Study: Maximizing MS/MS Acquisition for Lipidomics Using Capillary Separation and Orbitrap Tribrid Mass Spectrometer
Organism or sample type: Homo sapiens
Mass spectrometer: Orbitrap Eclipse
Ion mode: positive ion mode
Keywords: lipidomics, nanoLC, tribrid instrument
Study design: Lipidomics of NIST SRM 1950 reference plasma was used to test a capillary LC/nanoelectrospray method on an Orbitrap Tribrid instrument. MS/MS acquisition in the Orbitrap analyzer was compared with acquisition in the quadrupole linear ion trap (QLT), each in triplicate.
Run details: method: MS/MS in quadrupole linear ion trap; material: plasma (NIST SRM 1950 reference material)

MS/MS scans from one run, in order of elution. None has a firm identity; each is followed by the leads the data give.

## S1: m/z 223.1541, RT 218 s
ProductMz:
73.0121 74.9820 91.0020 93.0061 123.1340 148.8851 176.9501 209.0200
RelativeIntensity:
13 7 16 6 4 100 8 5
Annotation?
Ion formula probably C10H23O5+. Some main peaks are unassigned, so the spectrum may be mixed.

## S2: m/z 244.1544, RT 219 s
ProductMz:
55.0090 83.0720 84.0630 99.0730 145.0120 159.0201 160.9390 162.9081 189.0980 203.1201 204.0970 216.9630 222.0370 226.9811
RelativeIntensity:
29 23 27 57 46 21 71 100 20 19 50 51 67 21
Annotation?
Ion formula probably C12H22NO4+. Some main peaks are unassigned, so the spectrum may be mixed.

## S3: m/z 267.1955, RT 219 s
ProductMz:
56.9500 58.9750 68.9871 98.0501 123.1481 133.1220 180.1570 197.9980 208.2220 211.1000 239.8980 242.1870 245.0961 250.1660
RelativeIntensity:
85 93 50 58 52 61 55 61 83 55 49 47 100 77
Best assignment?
Not annotated.

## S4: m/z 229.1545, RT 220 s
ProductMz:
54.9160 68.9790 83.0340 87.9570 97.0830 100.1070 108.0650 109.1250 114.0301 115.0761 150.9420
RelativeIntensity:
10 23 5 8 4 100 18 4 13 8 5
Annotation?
Ion formula probably C11H21N2O3+. A better scan would help confirm this. Some main peaks are unassigned, so the spectrum may be mixed.

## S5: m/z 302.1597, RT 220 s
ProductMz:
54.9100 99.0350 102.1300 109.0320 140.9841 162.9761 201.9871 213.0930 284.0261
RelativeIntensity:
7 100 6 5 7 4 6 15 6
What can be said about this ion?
The ion is C14H24NO6+. A better scan would help confirm this. Some main peaks are unassigned, so the spectrum may be mixed.

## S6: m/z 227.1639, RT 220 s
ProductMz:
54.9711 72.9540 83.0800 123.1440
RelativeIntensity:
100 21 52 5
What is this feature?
The ion is C13H23O3+. A better scan would help confirm this. Some main peaks are unassigned, so the spectrum may be mixed.

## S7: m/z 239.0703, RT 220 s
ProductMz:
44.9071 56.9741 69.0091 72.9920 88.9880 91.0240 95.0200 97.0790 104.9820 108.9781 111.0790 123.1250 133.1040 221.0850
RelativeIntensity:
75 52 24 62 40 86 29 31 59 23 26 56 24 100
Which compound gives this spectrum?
Unassigned.

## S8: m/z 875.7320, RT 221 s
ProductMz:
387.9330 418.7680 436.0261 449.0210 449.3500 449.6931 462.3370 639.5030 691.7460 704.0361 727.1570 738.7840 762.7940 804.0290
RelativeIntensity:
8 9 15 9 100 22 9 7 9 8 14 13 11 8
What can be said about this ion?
Ion formula probably C52H100NaO8+. Another ion of the same compound would help confirm this.

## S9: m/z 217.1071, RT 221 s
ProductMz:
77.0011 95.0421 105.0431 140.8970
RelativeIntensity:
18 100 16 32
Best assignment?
Ion formula probably C10H17O5+. Another ion of the same compound would help confirm this. Some main peaks are unassigned, so the spectrum may be mixed.

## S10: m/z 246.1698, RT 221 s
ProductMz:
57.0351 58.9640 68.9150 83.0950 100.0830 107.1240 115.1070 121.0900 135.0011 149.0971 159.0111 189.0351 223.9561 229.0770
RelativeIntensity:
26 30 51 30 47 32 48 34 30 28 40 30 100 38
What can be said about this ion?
Ion formula probably C12H24NO4+. A better scan would help confirm this. Some main peaks are unassigned, so the spectrum may be mixed.

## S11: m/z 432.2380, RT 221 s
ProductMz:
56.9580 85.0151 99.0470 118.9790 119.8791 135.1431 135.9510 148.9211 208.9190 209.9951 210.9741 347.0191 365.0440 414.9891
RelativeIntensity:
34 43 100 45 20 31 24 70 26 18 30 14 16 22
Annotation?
Ion formula probably C24H34NO6+. Another ion of the same compound would help confirm this. Some main peaks are unassigned, so the spectrum may be mixed.

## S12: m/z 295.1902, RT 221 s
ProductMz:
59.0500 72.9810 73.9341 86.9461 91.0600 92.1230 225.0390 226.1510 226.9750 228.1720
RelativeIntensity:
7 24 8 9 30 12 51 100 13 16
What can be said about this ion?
Reads as siloxane background ion. A better scan would help confirm this. Estimated probability 0.93.

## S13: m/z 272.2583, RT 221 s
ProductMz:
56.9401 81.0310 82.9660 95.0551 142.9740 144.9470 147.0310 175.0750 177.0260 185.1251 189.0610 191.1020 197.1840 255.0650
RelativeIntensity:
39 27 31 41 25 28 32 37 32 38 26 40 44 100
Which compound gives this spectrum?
Ion formula probably C16H34NO2+. Some main peaks are unassigned, so the spectrum may be mixed.

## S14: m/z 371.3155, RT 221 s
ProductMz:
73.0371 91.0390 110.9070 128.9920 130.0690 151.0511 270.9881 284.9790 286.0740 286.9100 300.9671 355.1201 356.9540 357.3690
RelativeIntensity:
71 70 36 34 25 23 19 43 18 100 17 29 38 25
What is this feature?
Unassigned.

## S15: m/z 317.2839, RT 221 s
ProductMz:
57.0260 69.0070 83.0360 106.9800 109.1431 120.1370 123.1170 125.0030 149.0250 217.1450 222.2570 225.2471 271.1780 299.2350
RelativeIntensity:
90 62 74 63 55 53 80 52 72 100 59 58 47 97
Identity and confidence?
No annotation.

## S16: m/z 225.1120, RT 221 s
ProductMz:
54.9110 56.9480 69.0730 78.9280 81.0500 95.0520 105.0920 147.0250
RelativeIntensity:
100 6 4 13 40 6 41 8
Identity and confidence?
The ion is C12H17O4+. A better scan would help confirm this.

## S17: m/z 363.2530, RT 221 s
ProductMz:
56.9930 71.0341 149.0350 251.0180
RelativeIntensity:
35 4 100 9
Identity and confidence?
Ion formula probably C22H35O4+. Some main peaks are unassigned, so the spectrum may be mixed.

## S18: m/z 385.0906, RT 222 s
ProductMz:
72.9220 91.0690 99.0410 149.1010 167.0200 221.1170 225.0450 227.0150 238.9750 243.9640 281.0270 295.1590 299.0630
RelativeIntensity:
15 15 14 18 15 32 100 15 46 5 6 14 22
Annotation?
Reads as siloxane background ion. A better scan would help confirm this. Estimated probability 0.93.

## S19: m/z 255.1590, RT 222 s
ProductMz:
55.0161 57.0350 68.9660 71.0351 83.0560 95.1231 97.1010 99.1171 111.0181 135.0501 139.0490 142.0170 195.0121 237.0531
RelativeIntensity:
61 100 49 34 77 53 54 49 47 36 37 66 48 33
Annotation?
No confident match or formula.

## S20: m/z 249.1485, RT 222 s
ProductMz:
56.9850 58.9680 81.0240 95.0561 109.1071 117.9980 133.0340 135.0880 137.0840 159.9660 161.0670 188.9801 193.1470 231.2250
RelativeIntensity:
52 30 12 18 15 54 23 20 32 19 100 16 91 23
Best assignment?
Ion formula probably C15H21O3+. Another ion of the same compound would help confirm this. Some main peaks are unassigned, so the spectrum may be mixed.

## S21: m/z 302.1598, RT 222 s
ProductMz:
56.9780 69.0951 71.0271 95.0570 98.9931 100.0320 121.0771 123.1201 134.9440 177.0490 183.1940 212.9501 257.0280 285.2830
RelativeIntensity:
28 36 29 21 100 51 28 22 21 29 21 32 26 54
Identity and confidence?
The ion is C14H24NO6+. A better scan would help confirm this. Some main peaks are unassigned, so the spectrum may be mixed.

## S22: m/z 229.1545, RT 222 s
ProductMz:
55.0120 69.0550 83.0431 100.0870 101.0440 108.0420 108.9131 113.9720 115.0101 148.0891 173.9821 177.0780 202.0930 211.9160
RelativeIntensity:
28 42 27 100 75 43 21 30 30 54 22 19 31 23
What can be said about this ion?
Ion formula probably C11H21N2O3+. A better scan would help confirm this. Some main peaks are unassigned, so the spectrum may be mixed.

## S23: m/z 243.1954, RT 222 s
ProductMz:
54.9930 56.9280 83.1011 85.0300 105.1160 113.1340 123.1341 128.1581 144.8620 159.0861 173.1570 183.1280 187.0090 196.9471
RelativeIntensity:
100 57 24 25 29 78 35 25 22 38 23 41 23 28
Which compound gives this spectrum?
Ion formula probably C14H27O3+. Another ion of the same compound would help confirm this. Some main peaks are unassigned, so the spectrum may be mixed.

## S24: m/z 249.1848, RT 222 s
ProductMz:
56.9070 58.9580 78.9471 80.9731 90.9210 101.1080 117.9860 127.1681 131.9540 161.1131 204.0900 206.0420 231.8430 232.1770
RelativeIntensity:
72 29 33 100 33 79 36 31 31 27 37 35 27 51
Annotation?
Ion formula probably C16H25O2+. Some main peaks are unassigned, so the spectrum may be mixed.

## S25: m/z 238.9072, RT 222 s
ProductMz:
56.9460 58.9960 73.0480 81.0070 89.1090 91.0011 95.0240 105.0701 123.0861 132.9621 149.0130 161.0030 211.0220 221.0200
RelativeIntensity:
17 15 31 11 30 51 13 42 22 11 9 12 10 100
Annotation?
Not annotated.

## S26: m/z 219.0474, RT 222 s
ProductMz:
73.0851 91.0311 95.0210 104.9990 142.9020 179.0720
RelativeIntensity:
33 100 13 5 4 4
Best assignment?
Ion formula probably C12H11O2S+. Another ion of the same compound would help confirm this. Some main peaks are unassigned, so the spectrum may be mixed.

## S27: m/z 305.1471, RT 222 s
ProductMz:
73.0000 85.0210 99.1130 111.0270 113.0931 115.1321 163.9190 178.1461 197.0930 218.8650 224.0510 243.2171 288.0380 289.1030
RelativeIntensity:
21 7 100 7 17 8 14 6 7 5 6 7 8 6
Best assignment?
Ion formula probably C14H22N2NaO4+. A better scan would help confirm this. Some main peaks are unassigned, so the spectrum may be mixed.

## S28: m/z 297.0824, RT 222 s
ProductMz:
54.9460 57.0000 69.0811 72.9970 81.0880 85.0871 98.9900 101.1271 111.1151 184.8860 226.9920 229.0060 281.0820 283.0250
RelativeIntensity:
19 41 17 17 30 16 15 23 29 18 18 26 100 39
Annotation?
No confident match or formula.

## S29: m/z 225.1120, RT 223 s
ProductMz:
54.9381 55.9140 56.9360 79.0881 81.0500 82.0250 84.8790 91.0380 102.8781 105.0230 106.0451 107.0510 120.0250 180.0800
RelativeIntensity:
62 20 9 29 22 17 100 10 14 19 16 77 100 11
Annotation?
The ion is C12H17O4+. A better scan would help confirm this. Some main peaks are unassigned, so the spectrum may be mixed.
